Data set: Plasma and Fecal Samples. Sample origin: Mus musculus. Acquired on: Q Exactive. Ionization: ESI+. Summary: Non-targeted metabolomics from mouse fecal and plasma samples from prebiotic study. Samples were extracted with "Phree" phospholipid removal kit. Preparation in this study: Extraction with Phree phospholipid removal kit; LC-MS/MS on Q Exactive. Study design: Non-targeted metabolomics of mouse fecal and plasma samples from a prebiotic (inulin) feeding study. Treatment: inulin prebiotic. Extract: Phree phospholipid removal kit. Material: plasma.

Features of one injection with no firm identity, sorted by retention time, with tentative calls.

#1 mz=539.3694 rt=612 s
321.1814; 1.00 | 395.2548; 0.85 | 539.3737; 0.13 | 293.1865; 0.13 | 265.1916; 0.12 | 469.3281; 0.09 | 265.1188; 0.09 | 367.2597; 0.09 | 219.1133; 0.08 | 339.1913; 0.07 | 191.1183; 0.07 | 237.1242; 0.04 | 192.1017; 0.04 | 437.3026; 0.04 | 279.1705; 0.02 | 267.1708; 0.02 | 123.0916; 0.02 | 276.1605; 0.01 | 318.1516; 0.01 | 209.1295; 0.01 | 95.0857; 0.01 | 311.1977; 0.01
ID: Formula candidates: C29H51N2O7+ 0.44.

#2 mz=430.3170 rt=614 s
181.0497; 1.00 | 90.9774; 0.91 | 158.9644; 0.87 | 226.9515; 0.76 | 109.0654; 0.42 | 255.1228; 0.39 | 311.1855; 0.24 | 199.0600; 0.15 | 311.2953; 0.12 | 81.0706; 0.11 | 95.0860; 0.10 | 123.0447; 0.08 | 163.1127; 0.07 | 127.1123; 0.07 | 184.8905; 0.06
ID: C23H44NO6+; most likely C23H40O6 as [M+NH4]+. No structure assigned. Much of the strong signal is not assigned to this ion.

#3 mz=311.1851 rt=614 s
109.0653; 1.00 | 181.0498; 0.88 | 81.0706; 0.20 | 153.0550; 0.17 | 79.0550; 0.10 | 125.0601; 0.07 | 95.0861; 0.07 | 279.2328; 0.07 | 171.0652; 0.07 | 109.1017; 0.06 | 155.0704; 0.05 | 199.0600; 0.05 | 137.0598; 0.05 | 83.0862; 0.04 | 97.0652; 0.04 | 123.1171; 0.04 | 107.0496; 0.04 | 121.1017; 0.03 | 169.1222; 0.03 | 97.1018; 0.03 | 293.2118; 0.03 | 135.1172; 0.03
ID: C17H27O5+; most likely C17H26O5 as [M+H]+. No structure assigned. Confidence 0.87.
Peak formulas, by exact mass: 199.0600 C9H11O5+; 181.0498 C9H9O4+; 171.0652 C8H11O4+; 155.0704 C8H11O3+; 153.0550 C8H9O3+; 137.0598 C8H9O2+; 125.0601 C7H9O2+; 109.1017 C8H13+; 109.0653 C7H9O+; 97.0652 C6H9O+; 95.0861 C7H11+; 83.0862 C6H11+; 81.0706 C6H9+; 79.0550 C6H7+
Possible structures for C17H26O5 [M+H]+ (probability): CC(C)COC(=O)C1=C(C(=O)OCC(C)C)C2(C)CCC1O2: 0.11; dibutyl 3-oxatricyclo[3.2.1.02,4]octane-6,7-dicarboxylate, CCCCOC(=O)C1C2CC(C3OC23)C1C(=O)OCCCC: 0.05; none of these: 0.84

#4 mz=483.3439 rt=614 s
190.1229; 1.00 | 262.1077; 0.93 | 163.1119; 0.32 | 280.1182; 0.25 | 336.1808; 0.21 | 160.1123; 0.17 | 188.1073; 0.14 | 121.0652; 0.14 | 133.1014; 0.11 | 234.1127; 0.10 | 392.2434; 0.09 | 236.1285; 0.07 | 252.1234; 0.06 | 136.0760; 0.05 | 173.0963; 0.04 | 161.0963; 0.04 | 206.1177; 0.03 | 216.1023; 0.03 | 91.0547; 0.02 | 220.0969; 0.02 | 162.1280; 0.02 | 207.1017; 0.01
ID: Formula candidates: C26H47N2O6+ 0.59. If C26H47N2O6+: fragment formulas: 262.1077 C14H16NO4+, 252.1234 C13H18NO4+, 236.1285 C13H18NO3+, 234.1127 C13H16NO3+, 190.1229 C12H16NO+, 188.1073 C12H14NO+, 173.0963 C12H13O+, 163.1119 C11H15O+, 160.1123 C11H14N+, 136.0760 C8H10NO+, 133.1014 C10H13+, 121.0652 C8H9O+.

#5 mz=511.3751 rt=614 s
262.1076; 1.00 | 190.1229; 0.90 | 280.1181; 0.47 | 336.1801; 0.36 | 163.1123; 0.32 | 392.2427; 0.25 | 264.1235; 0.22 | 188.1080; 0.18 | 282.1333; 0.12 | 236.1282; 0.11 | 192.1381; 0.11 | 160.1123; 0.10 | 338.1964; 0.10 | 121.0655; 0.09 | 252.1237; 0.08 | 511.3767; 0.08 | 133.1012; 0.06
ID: Tentative composition C29H53NO4P+. What was isolated is the M+1 isotope of that ion.

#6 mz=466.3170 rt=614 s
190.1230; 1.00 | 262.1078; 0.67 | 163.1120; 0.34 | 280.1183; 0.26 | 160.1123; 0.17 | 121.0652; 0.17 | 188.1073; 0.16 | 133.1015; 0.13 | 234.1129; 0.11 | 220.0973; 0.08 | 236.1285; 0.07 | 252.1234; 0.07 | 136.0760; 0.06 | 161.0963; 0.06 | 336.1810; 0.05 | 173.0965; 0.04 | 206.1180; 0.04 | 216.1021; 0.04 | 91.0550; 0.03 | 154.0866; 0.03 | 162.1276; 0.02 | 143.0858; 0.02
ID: Formula candidates: C26H44NO6+ 0.83. If C26H44NO6+: main product ions: 336.1810 C18H26NO5+, 280.1183 C14H18NO5+, 252.1234 C13H18NO4+, 236.1285 C13H18NO3+, 234.1129 C13H16NO3+, 220.0973 C12H14NO3+, 206.1180 C12H16NO2+, 190.1230 C12H16NO+, 188.1073 C12H14NO+, 173.0965 C12H13O+, 163.1120 C11H15O+, 161.0963 C11H13O+, 160.1123 C11H14N+, 136.0760 C8H10NO+, 133.1015 C10H13+, 121.0652 C8H9O+.

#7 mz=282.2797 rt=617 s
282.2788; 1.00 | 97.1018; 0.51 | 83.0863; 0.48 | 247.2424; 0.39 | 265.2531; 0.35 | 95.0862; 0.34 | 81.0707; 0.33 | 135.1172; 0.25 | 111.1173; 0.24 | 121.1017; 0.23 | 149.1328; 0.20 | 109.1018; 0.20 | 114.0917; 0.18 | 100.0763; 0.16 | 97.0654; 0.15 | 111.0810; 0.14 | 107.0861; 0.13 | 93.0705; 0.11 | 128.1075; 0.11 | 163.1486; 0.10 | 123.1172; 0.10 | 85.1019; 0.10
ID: Tentatively the lipid FA 18:1 amide (C18H35NO, [M+H]+). Confidence 0.52.
Peak formulas, by exact mass: 282.2788 C18H36NO+ precursor; 265.2531 C18H33O+ (loss of NH3); 247.2424 C18H31+ (loss of H2O + NH3); 149.1328 C11H17+; 135.1172 C10H15+; 128.1075 C7H14NO+; 123.1172 C9H15+; 121.1017 C9H13+; 114.0917 C6H12NO+; 111.1173 C8H15+; 111.0810 C7H11O+; 109.1018 C8H13+; 107.0861 C8H11+; 100.0763 C5H10NO+; 97.1018 C7H13+; 97.0654 C6H9O+; 95.0862 C7H11+; 93.0705 C7H9+; 85.1019 C6H13+; 83.0863 C6H11+; 81.0707 C6H9+

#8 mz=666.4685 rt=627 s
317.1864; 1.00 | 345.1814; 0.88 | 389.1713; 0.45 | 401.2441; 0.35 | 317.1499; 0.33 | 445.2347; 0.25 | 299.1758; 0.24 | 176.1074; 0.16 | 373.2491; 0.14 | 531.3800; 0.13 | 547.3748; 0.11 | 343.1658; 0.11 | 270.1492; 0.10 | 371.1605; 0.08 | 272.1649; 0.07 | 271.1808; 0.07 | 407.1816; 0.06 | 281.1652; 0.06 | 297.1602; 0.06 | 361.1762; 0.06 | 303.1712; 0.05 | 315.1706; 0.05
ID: Tentative composition C36H64N3O8+. Confidence 0.63.
Peak formulas, by exact mass: 547.3748 C31H51N2O6+; 531.3800 C31H51N2O5+; 373.2491 C22H33N2O3+; 361.1762 C19H25N2O5+; 345.1814 C19H25N2O4+; 343.1658 C19H23N2O4+; 317.1864 C18H25N2O3+; 317.1499 C17H21N2O4+; 315.1706 C18H23N2O3+; 303.1712 C17H23N2O3+; 299.1758 C18H23N2O2+; 297.1602 C18H21N2O2+; 281.1652 C18H21N2O+; 272.1649 C17H22NO2+; 271.1808 C17H23N2O+; 270.1492 C17H20NO2+; 176.1074 C11H14NO+
